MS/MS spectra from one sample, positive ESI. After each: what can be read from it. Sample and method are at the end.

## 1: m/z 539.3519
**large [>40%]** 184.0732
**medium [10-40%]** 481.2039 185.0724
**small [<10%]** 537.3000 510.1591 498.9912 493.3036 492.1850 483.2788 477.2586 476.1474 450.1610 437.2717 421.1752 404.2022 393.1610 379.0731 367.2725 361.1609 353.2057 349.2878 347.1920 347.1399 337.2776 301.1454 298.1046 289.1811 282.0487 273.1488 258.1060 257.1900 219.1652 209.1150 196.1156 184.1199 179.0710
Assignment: Tentative composition C26H53NO8P+. What was isolated is the M+1 isotope of that ion. (p = 0.59). Elutes at 5.5 min.

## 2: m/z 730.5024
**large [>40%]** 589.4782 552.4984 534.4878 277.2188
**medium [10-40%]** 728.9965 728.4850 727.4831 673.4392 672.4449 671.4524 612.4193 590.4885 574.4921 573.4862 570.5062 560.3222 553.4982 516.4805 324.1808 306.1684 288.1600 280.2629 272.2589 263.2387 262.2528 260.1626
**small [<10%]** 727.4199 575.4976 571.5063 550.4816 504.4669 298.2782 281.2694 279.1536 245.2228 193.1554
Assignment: Tentative composition C39H73NO9P+. Class: Glycerophospholipids. (p = 0.58). Elutes at 9.2 min.
Fragment ions: 671.4524 C36H66NO8P+•; 612.4193 C37H59NO4P+; 590.4885 C33H69NO5P+; 573.4862 C37H65O4+; 571.5063 C38H67O3+; 570.5062 C34H68NO5+; 553.4982 C38H65O2+; 552.4984 C34H66NO4+; 550.4816 C34H64NO4+; 534.4878 C34H64NO3+; 324.1808 C17H26NO5+; 306.1684 C17H24NO4+; 288.1600 C17H22NO3+; 280.2629 C18H34NO+; 272.2589 C16H34NO2+; 262.2528 C18H32N+

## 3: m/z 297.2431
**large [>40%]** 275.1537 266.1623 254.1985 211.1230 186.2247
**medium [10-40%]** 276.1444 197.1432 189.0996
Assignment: Tentative composition C18H33O3+. This scan alone may not settle the call. Much of the strong signal is not assigned to this ion. Elutes at 7.0 min.

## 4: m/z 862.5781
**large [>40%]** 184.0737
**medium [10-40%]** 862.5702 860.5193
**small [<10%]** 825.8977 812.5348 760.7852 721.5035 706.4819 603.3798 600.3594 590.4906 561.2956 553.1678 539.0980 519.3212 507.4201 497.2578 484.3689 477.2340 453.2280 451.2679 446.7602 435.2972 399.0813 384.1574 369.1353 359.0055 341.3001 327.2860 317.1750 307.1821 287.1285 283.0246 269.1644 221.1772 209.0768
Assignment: Tentative composition C45H85NO12P+. (p = 0.57). Elutes at 7.9 min.
Fragment ions: 862.5702 precursor; 721.5035 C38H74O10P+; 590.4906 C33H69NO5P+; 453.2280 C27H33O6+; 451.2679 C25H39O7+; 317.1750 C19H25O4+; 287.1285 C17H19O4+; 184.0737 C5H15NO4P+

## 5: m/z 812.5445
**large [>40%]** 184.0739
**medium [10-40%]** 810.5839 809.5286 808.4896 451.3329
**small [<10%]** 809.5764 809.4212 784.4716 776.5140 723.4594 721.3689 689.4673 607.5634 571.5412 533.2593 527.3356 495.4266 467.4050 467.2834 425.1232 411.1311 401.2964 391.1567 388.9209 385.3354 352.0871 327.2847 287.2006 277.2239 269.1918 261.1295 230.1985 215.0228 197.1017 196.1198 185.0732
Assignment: A weak lead: PC 36:5;O2, C44H78NO10P, [M+H]+. (p = 0.57). Elutes at 7.3 min.
Fragment ions: 723.4594 C40H68O9P+ loss of C4H11NO; 607.5634 C39H75O4+; 527.3356 C25H52O9P+; 451.3329 C27H48O3P+; 287.2006 C19H27O2+; 197.1017 C7H17O6+; 184.0739 C5H15NO4P+

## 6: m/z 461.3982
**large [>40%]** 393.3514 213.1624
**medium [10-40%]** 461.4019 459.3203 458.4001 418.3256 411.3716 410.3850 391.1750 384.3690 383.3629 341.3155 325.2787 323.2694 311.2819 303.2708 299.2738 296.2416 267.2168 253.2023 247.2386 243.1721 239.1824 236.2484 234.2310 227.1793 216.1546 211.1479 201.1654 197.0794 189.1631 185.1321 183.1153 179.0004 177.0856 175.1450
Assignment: Composition C30H53O3+; not identified further. Much of the strong signal is not assigned to this ion. Elutes at 11.2 min.

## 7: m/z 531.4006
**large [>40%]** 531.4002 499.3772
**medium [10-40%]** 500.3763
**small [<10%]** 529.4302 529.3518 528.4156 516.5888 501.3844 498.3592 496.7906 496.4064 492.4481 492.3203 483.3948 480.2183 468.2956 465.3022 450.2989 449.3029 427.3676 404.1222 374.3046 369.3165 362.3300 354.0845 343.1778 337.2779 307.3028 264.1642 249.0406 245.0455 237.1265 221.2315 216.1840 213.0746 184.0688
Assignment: Tentative composition C31H56NaO5+. (p = 0.60). Elutes at 8.4 min.
Fragment ions: 531.4002 precursor; 499.3772 C30H52NaO4+ loss of CH4O

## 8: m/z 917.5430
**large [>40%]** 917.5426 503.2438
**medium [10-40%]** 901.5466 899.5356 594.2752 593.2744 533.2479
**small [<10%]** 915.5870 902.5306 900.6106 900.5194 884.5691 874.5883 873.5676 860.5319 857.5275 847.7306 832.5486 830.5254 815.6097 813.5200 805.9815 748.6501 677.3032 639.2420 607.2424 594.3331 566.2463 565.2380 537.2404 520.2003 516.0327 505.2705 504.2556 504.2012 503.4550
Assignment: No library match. No confident formula. Neutral losses: NH3 to 900.5194, H2O to 899.5356. Elutes at 11.9 min.

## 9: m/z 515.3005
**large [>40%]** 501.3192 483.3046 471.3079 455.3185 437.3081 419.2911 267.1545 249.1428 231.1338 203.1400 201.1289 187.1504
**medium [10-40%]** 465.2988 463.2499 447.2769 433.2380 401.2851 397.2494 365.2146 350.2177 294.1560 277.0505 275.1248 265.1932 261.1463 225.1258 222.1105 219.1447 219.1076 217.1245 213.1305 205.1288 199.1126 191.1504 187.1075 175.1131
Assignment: Tentative composition C30H43O7+. Another ion of the same compound would help confirm this. Elutes at 4.4 min.

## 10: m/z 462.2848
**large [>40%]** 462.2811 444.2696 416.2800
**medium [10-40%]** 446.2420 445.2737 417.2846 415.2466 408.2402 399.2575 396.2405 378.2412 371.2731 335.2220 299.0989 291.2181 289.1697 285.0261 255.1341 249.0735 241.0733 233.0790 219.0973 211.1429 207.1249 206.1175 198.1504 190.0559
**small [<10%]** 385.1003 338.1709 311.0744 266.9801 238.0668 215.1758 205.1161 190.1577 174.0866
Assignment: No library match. No confident formula. Neutral losses: CH2O2 to 416.2800. Elutes at 3.5 min.

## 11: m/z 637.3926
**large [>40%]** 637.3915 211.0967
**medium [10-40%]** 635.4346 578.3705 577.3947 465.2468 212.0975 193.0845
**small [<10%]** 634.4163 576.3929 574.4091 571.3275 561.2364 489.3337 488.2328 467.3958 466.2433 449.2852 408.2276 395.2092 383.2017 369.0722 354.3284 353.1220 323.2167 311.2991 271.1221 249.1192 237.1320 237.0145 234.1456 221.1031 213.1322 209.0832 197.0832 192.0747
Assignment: Tentative composition C35H57O10+. This scan alone may not settle the call. (p = 0.75). Elutes at 9.0 min.
Fragment ions: 637.3915 precursor; 571.3275 C33H47O8+ loss of C2H10O2; 489.3337 C33H45O3+; 465.2468 C25H37O8+; 353.1220 C17H21O8+; 237.1320 C10H21O6+; 211.0967 C11H15O4+

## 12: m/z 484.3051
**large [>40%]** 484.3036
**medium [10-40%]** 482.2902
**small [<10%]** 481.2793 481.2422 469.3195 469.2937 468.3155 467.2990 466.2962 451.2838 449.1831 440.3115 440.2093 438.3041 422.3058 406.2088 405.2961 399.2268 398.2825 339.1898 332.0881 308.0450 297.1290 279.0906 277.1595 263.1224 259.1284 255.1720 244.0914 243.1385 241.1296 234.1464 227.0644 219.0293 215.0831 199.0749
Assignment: Tentative composition C29H42NO5+. Elutes at 3.9 min.

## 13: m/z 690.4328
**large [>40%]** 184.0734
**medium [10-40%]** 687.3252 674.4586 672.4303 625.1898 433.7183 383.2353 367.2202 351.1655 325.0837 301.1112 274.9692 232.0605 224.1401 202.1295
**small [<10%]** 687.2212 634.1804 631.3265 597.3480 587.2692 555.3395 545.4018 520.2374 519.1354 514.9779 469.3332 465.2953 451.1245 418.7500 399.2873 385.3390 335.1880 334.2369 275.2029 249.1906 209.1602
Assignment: A weak lead: PS 29:2, C35H64NO10P, [M+H]+. (p = 0.57). Elutes at 6.1 min.
Fragment ions: 465.2953 C23H46O7P+; 399.2873 C19H44O6P+; 383.2353 C21H36O4P+; 334.2369 C20H32NO3+; 325.0837 C15H18O6P+; 232.0605 C12H10NO4+; 224.1401 C9H23NO3P+; 184.0734 C5H15NO4P+

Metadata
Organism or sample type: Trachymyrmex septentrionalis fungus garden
Mass spectrometer: maXis
Method: C18 reversed phase, ESI, maXis Q-TOF
Extract: dichloromethane/methanol
Material: fungus garden
Project: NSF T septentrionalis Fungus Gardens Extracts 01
